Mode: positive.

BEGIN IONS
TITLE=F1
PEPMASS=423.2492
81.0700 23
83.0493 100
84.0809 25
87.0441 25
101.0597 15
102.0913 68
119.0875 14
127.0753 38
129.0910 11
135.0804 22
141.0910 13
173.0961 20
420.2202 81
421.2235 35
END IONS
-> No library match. Formula: undetermined. Small ions: 127.0753 C7H11O2+, 102.0913 C5H12NO+, 87.0441 C4H7O2+, 84.0809 C5H10N+, 83.0493 C5H7O+. Possible markers: 84.0809 (lysine or pipecolate immonium). RT 447 s.

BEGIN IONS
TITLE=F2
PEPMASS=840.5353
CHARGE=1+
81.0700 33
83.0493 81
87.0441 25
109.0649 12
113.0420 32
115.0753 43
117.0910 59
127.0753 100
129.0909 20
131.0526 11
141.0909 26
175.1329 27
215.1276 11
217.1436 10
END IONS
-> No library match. Formula: undetermined. Small ions: 127.0753 C7H11O2+, 117.0910 C6H13O2+, 115.0753 C6H11O2+, 83.0493 C5H7O+, 81.0700 C6H9+. RT 450 s.

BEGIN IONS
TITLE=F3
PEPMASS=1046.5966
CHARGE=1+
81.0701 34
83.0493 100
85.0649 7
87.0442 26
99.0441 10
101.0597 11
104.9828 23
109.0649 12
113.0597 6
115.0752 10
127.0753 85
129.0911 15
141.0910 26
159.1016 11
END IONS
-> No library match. Formula: undetermined. Small ions: 141.0910 C8H13O2+, 127.0753 C7H11O2+, 87.0442 C4H7O2+, 83.0493 C5H7O+, 81.0701 C6H9+. RT 494 s.

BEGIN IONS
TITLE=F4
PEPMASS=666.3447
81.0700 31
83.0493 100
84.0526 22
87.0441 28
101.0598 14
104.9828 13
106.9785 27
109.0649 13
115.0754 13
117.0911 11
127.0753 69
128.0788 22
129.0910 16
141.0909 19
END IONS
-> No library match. Ranked ion formulas (unconfirmed): C29H52N3O14+ (70% of fragment height); C41H48NO7+ (70% of fragment height). Small ions: 141.0909 C8H13O2+, 127.0753 C7H11O2+, 87.0441 C4H7O2+, 83.0493 C5H7O+, 81.0700 C6H9+. RT 477 s.

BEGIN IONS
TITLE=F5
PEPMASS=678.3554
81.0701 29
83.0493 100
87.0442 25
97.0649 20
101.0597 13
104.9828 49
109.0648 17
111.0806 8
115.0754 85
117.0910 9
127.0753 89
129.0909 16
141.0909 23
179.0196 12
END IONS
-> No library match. Ranked ion formulas (unconfirmed): C28H56NO17+ (86% of fragment height); C41H48N3O6+ (83% of fragment height). If right, neutral C28H52O17, [M+NH4]+. Under C28H56NO17+: peaks explained: 127.0753 C7H11O2+, 115.0754 C6H11O2+, 104.9828 C2HO5+, 83.0493 C5H7O+. RT 480 s.

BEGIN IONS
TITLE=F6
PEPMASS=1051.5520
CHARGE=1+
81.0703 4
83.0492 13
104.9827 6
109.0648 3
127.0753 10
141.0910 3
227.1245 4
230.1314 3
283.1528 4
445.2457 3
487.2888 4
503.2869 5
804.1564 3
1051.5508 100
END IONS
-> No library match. Formula: undetermined. Small ions: 141.0910 C8H13O2+, 127.0753 C7H11O2+, 109.0648 C7H9O+, 83.0492 C5H7O+, 81.0703 C6H9+. RT 495 s.

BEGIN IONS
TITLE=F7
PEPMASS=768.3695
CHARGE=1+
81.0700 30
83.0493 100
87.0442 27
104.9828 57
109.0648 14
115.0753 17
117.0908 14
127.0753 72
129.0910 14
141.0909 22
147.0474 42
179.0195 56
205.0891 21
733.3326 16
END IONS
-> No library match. Formula: undetermined. Losses from the precursor: H2O + NH3 to 733.3326. Small ions: 141.0909 C8H13O2+, 127.0753 C7H11O2+, 87.0442 C4H7O2+, 83.0493 C5H7O+, 81.0700 C6H9+. RT 491 s.

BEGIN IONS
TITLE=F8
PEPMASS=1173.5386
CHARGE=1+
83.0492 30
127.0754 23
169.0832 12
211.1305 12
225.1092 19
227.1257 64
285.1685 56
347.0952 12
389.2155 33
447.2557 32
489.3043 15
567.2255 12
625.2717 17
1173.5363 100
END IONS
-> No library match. Formula: undetermined. Small ions: 127.0754 C7H11O2+, 83.0492 C5H7O+. RT 526 s.

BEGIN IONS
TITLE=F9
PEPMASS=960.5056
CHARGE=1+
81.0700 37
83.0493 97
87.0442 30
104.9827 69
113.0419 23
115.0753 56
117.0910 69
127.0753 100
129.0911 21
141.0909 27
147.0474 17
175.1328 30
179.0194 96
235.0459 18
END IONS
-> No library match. Formula: undetermined. Small ions: 127.0753 C7H11O2+, 117.0910 C6H13O2+, 115.0753 C6H11O2+, 83.0493 C5H7O+, 81.0700 C6H9+. RT 492 s.

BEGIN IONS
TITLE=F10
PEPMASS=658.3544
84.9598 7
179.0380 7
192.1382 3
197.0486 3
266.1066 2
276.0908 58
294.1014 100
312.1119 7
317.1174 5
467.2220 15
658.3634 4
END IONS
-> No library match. Formula: undetermined. RT 469 s.

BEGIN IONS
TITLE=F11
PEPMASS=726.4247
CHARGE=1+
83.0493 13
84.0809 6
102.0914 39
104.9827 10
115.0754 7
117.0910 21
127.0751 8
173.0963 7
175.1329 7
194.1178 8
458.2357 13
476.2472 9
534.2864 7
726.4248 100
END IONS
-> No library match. Formula: undetermined. Small ions: 127.0751 C7H11O2+, 117.0910 C6H13O2+, 115.0754 C6H11O2+, 102.0914 C5H12NO+, 83.0493 C5H7O+. RT 465 s.

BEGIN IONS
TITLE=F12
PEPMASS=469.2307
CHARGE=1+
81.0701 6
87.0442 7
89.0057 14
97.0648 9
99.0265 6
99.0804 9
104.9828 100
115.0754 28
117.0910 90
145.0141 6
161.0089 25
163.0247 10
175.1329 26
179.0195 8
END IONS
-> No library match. Ranked ion formulas (unconfirmed): C22H37N4O3S2+ (94% of fragment height). Small ions: 117.0910 C6H13O2+, 115.0754 C6H11O2+, 99.0804 C6H11O+, 97.0648 C6H9O+, 87.0442 C4H7O2+. RT 492 s.

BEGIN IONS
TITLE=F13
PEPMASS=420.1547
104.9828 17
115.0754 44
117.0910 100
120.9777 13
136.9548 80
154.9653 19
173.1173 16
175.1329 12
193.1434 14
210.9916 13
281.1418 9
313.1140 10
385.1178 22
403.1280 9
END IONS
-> Likely formula C15H30O6S3 ([M+NH4]+, ion C15H34NO6S3+). RT 450 s.

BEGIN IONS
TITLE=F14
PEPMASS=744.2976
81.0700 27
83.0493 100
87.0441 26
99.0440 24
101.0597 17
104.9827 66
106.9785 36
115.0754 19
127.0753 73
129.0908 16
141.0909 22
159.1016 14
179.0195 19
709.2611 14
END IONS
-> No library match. Formula: undetermined. Losses from the precursor: H2O + NH3 to 709.2611. Small ions: 127.0753 C7H11O2+, 99.0440 C5H7O2+, 87.0441 C4H7O2+, 83.0493 C5H7O+, 81.0700 C6H9+. RT 508 s.

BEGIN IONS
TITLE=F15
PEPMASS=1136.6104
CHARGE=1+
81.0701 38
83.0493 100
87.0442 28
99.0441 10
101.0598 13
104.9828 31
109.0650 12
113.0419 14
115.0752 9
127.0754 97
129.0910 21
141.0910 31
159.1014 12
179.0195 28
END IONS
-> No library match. Formula: undetermined. Small ions: 141.0910 C8H13O2+, 127.0754 C7H11O2+, 87.0442 C4H7O2+, 83.0493 C5H7O+, 81.0701 C6H9+. RT 493 s.

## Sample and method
Source given for the study: environmental samples
MS platform: Q Exactive
Preparation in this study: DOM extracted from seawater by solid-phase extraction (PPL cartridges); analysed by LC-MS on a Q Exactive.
Run details: material: coral reef seawater dissolved organic matter; extract: solid-phase extraction (PPL); method: Q Exactive LC-MS; setting: coral reef
Dataset: DOM - Curacao Coral Reef
MassIVE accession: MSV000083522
